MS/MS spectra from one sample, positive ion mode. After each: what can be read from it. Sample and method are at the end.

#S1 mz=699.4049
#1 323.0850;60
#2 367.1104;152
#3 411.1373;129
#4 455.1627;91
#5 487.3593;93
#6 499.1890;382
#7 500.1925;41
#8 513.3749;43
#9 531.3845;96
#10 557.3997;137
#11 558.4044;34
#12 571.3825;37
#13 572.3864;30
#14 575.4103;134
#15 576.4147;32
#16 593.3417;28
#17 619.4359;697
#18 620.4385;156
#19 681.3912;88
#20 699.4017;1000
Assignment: [M+Na]+ of C31H65O13P; a weak lead is CCCCCCCCCCCCCOCCOCCOCCOCCOCCOCCOCCOCCOCCOP(=O)(O)O or something close to it. Confidence 0.54. Elutes at 597 s.
Possible structures for C31H65O13P [M+Na]+ (probability): CCCCCCCCCCCCCOCCOCCOCCOCCOCCOCCOCCOCCOCCOP(=O)(O)O: 0.54; something else: 0.46
Peak assignments: m/z 411.1373 C14H29NaO10P+; m/z 455.1627 C16H33NaO11P+; m/z 499.1890 C18H37NaO12P+; m/z 557.3997 C29H58NaO8+ (C2H7O5P lost); m/z 575.4103 C29H60NaO9+ (C2H5O4P lost); m/z 619.4359 C31H64NaO10+ (HPO3 lost); m/z 681.3912 C31H63NaO12P+ (H2O lost); m/z 699.4017 C31H65NaO13P+ (precursor)

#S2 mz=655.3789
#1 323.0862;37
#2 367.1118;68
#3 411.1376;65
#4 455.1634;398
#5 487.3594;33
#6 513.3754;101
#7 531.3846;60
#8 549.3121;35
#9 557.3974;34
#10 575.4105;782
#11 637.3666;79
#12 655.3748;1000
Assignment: Precursor loses H2O to 637.3666, HPO3 to 575.4105. Candidate ion formulas, none certain: C29H61NaO12P+ (92% of fragment height); C35H60O7PS+ (92% of fragment height). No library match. Elutes at 600 s.

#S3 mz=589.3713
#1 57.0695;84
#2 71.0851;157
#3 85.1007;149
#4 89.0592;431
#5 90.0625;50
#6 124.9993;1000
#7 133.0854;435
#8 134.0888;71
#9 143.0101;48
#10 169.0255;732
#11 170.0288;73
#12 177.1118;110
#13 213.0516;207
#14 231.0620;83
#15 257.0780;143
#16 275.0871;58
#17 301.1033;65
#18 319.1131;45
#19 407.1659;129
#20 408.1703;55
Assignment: Ion C27H58O11P+, likely [M+H]+ of C27H57O11P; structure open. Likely class: Organic phosphoric acids and derivatives. Confidence 0.80. Elutes at 605 s.
Possible structures for C27H57O11P [M+H]+ (probability): CCCCCCCCCCCCCOCCOCCOCCOCCOCCOCCOCCOP(=O)(O)O (in silico): 0.06; CC(C)CCCCCCCCCCOCCOCCOCCOCCOCCOCCOCCOP(=O)(O)O (in silico): 0.04; something else: 0.90
Peak assignments: m/z 57.0695 C4H9+; m/z 71.0851 C5H11+; m/z 85.1007 C6H13+; m/z 89.0592 C4H9O2+; m/z 124.9993 C2H6O4P+; m/z 143.0101 C2H8O5P+; m/z 169.0255 C4H10O5P+; m/z 177.1118 C8H17O4+; m/z 213.0516 C6H14O6P+; m/z 231.0620 C6H16O7P+; m/z 257.0780 C8H18O7P+; m/z 275.0871 C8H20O8P+; m/z 301.1033 C10H22O8P+; m/z 319.1131 C10H24O9P+; m/z 407.1659 C14H32O11P+ (C13H26 lost)

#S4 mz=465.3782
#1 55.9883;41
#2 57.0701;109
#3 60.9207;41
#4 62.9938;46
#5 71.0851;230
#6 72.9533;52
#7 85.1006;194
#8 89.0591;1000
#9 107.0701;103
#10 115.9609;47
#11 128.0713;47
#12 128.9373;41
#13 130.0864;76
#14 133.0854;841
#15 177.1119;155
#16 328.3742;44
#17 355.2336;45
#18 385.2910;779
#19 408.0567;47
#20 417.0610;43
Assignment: Ion C25H53O7+, likely [M+H]+ of C25H52O7; structure open. Confidence 0.85. Elutes at 616 s.
Possible structures for C25H52O7 [M+H]+ (probability): CCCCCCCCCCCCCOCCOCCOCCOCCOCCOCCO: 0.34; CCCCCCCCCCCCOCC(C)OCCOCCOCCOCCOCCO (in silico): 0.03; CCCCCCCCCCCCOCCCOCCOCCOCCOCCOCCO (in silico): 0.03; something else: 0.60
Peak assignments: m/z 57.0701 C4H9+; m/z 71.0851 C5H11+; m/z 85.1006 C6H13+; m/z 107.0701 C4H11O3+

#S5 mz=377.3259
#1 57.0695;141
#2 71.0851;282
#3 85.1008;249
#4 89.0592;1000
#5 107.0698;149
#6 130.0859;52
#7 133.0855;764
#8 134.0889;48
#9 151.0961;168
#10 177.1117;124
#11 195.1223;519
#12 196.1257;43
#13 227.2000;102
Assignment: [M+H]+ of C21H44O5; a weak lead is 2-[2-[2-(2-tridecoxyethoxy)ethoxy]ethoxy]ethanol, CCCCCCCCCCCCCOCCOCCOCCOCCO or something close to it. Confidence 0.58. Elutes at 617 s.
Possible structures for C21H44O5 [M+H]+ (probability): 2-[2-[2-(2-tridecoxyethoxy)ethoxy]ethoxy]ethanol, CCCCCCCCCCCCCOCCOCCOCCOCCO: 0.58; something else: 0.42
Peak assignments: m/z 57.0695 C4H9+; m/z 71.0851 C5H11+; m/z 85.1008 C6H13+; m/z 107.0698 C4H11O3+; m/z 151.0961 C6H15O4+; m/z 195.1223 C8H19O5+ (C13H26 lost)

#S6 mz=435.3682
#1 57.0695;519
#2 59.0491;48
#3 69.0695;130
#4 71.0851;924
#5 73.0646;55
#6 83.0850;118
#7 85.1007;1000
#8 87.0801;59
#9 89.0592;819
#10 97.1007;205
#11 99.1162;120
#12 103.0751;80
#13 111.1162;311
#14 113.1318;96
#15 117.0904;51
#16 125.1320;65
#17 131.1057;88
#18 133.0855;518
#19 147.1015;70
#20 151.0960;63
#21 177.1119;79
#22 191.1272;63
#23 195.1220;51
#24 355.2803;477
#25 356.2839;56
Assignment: [M+H]+ of C24H50O6; a weak lead is CCCCCCCCCCCCCCOCCOCCOCCOCCOCCO or something close to it. Likely class: Organooxygen compounds. Confidence 0.51. Elutes at 622 s.
Possible structures for C24H50O6 [M+H]+ (probability): CCCCCCCCCCCCCCOCCOCCOCCOCCOCCO: 0.51; something else: 0.49
Peak assignments: m/z 57.0695 C4H9+; m/z 59.0491 C3H7O+; m/z 69.0695 C5H9+; m/z 71.0851 C5H11+; m/z 73.0646 C4H9O+; m/z 83.0850 C6H11+; m/z 85.1007 C6H13+; m/z 87.0801 C5H11O+; m/z 97.1007 C7H13+; m/z 99.1162 C7H15+; m/z 103.0751 C5H11O2+; m/z 111.1162 C8H15+; m/z 113.1318 C8H17+; m/z 117.0904 C6H13O2+; m/z 125.1320 C9H17+; m/z 131.1057 C7H15O2+; m/z 147.1015 C7H15O3+; m/z 151.0960 C6H15O4+; m/z 191.1272 C9H19O4+; m/z 195.1220 C8H19O5+

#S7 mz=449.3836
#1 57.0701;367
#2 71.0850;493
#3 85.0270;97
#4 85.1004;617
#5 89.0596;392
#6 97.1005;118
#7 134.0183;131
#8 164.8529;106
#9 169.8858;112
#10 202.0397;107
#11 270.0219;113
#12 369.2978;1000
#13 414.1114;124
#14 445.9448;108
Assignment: Ion C25H53O6+, likely [M+H]+ of C25H52O6; structure open. Confidence 0.76. Elutes at 633 s.
Possible structures for C25H52O6 [M+H]+ (probability): CCCCCCCCCCCCCCCOCCOCCOCCOCCOCCO: 0.47; something else: 0.53
Peak assignments: m/z 57.0701 C4H9+; m/z 71.0850 C5H11+; m/z 85.1004 C6H13+; m/z 97.1005 C7H13+; m/z 369.2978 C22H41O4+ (C3H12O2 lost)

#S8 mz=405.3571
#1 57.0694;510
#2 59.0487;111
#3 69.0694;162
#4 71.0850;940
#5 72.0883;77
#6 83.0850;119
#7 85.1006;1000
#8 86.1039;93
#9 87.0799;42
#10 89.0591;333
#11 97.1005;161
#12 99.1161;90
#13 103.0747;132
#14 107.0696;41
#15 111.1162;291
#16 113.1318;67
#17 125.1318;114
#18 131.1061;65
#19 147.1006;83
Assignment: Ion C23H49O5+, likely [M+H]+ of C23H48O5; structure open. Confidence 0.80. Elutes at 635 s.
Peak assignments: m/z 57.0694 C4H9+; m/z 59.0487 C3H7O+; m/z 69.0694 C5H9+; m/z 71.0850 C5H11+; m/z 83.0850 C6H11+; m/z 85.1006 C6H13+; m/z 87.0799 C5H11O+; m/z 97.1005 C7H13+; m/z 99.1161 C7H15+; m/z 103.0747 C5H11O2+; m/z 107.0696 C4H11O3+; m/z 111.1162 C8H15+; m/z 113.1318 C8H17+; m/z 125.1318 C9H17+; m/z 131.1061 C7H15O2+; m/z 147.1006 C7H15O3+

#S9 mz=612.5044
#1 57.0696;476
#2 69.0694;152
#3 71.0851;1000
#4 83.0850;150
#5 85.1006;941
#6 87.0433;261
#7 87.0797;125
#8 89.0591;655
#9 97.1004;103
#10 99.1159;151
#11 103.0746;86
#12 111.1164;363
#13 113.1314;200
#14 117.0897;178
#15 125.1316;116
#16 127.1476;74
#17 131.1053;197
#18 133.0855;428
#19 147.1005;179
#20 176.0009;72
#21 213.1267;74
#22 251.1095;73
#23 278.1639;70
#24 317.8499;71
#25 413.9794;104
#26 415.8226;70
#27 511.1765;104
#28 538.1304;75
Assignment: [M+NH4]+ of C32H66O9; a weak lead is CCCCCCCCCCCCCCCCOCCOCCOCCOCCOCCOCCOCCOCCO or something close to it. Confidence 0.52. Elutes at 637 s.
Possible structures for C32H66O9 [M+NH4]+ (probability): CCCCCCCCCCCCCOCC(C)OCC(C)OCC(C)OCCOCCOCCOCCOCCO: 0.16; CCCCCCCCCCCCCOCCOCCOCCOCCOCCOCCOCCOCCOC(C)C: 0.10; CCCCCCCCCCCCCCCCOCCOCCOCCOCCOCCOCCOCCOCCO: 0.06; something else: 0.68
Peak assignments: m/z 57.0696 C4H9+; m/z 69.0694 C5H9+; m/z 71.0851 C5H11+; m/z 83.0850 C6H11+; m/z 85.1006 C6H13+; m/z 87.0433 C4H7O2+; m/z 87.0797 C5H11O+; m/z 97.1004 C7H13+; m/z 99.1159 C7H15+; m/z 103.0746 C5H11O2+; m/z 111.1164 C8H15+; m/z 113.1314 C8H17+; m/z 117.0897 C6H13O2+; m/z 125.1316 C9H17+; m/z 127.1476 C9H19+; m/z 131.1053 C7H15O2+; m/z 147.1005 C7H15O3+; m/z 213.1267 C15H17O+

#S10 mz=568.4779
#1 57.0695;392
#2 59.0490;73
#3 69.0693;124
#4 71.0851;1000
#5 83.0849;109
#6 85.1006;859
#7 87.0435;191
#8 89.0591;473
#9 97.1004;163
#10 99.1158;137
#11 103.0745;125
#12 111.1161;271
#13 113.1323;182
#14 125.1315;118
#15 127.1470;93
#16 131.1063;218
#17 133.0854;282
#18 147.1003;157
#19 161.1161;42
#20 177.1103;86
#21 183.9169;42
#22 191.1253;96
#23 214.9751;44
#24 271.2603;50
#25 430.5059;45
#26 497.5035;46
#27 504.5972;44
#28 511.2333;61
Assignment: Ion C30H66NO8+, likely [M+NH4]+ of C30H62O8; structure open. Likely class: Organooxygen compounds. Confidence 0.96. Elutes at 640 s.
Possible structures for C30H62O8 [M+NH4]+ (probability): CCCCCCCCCCCCCOCC(C)OCC(C)OCC(C)OCCOCCOCCOCCO: 0.20; CCCCCCCCCCCCCOCCOCCOCCOCCOCCOCCOCCOC(C)C: 0.05; something else: 0.75
Peak assignments: m/z 57.0695 C4H9+; m/z 59.0490 C3H7O+; m/z 69.0693 C5H9+; m/z 71.0851 C5H11+; m/z 83.0849 C6H11+; m/z 85.1006 C6H13+; m/z 87.0435 C4H7O2+; m/z 97.1004 C7H13+; m/z 99.1158 C7H15+; m/z 103.0745 C5H11O2+; m/z 111.1161 C8H15+; m/z 113.1323 C8H17+; m/z 125.1315 C9H17+; m/z 127.1470 C9H19+; m/z 131.1063 C7H15O2+; m/z 147.1003 C7H15O3+; m/z 161.1161 C8H17O3+

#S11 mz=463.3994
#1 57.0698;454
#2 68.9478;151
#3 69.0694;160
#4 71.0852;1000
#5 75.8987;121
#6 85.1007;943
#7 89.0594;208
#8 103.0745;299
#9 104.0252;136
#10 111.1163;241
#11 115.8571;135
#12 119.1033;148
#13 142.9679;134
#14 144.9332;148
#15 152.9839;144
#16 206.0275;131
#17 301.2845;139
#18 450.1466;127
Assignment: Best ion formula, uncertain: C26H55O6+. Another ion of the same compound would help confirm this. Confidence 0.78. Elutes at 646 s.
Peak assignments: m/z 57.0698 C4H9+; m/z 69.0694 C5H9+; m/z 71.0852 C5H11+; m/z 85.1007 C6H13+; m/z 103.0745 C5H11O2+; m/z 111.1163 C8H15+

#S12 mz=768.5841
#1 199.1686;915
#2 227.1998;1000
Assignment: Likely CCCCCCCCCCCC(=O)OCCOCCOCCOCCOCCOCCOCCOCCOCCOC(=O)CCCCCCCCC or a close isomer (C40H78O12, [M+NH4]+). Confidence 0.79. Elutes at 684 s.
Possible structures for C40H78O12 [M+NH4]+ (probability): CCCCCCCCCCCC(=O)OCCOCCOCCOCCOCCOCCOCCOCCOCCOC(=O)CCCCCCCCC: 0.79; something else: 0.21
Peak assignments: m/z 199.1686 C12H23O2+; m/z 227.1998 C14H27O2+

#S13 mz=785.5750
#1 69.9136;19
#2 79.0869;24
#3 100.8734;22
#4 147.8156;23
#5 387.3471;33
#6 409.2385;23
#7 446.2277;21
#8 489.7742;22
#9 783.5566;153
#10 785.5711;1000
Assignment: Best ion formula, uncertain: C42H82NaO11+. Another ion of the same compound would help confirm this. Elutes at 755 s.

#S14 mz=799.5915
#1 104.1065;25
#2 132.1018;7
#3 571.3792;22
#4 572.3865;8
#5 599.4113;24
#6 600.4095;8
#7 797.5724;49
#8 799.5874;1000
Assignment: Fragments with one fitting formula: 132.1018 C6H14NO2+, 104.1065 C5H14NO+. Commonly read as 104.1065 (choline), though other structures fit. No formula scored well. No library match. Elutes at 784 s.

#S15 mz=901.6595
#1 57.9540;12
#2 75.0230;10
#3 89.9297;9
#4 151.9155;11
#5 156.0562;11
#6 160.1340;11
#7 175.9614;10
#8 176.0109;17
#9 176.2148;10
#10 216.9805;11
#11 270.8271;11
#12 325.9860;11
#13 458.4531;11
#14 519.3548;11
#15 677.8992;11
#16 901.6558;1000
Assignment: Best ion formula, uncertain: C48H94NaO13+. Another ion of the same compound would help confirm this. Elutes at 802 s.

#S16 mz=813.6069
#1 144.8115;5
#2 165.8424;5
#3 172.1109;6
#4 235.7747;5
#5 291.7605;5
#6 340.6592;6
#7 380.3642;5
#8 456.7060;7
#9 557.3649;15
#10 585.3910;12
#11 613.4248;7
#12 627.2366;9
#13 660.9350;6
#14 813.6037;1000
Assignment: Best ion formula, uncertain: C44H86NaO11+. Another ion of the same compound would help confirm this. Elutes at 828 s.

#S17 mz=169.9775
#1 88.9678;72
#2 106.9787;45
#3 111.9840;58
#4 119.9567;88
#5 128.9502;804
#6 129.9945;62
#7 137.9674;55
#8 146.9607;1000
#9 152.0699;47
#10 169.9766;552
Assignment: Reads as inorganic or metal-containing ion. Confidence 0.80. Elutes at 838 s.

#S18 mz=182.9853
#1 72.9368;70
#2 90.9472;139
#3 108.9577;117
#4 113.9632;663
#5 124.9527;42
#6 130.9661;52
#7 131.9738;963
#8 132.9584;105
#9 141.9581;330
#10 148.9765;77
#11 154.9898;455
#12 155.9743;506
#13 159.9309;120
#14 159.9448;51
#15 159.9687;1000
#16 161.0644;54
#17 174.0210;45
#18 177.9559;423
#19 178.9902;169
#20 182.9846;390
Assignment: Reads as inorganic or metal-containing ion. Confidence 0.80. Elutes at 839 s.

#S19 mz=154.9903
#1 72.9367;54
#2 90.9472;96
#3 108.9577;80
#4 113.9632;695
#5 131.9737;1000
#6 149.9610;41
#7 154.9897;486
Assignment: Reads as inorganic or metal-containing ion. Confidence 0.80. Elutes at 840 s.

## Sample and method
Source given for the study: environmental samples
Acquired on: LTQ Orbitrap Elite
Sample metadata: extract: PPL solid-phase extraction; setting: surf zone; method: LC-MS/MS positive mode, LTQ Orbitrap Elite; material: seawater or river water; latitude and longitude as deposited: 32.63 N, 117.14 W
Study: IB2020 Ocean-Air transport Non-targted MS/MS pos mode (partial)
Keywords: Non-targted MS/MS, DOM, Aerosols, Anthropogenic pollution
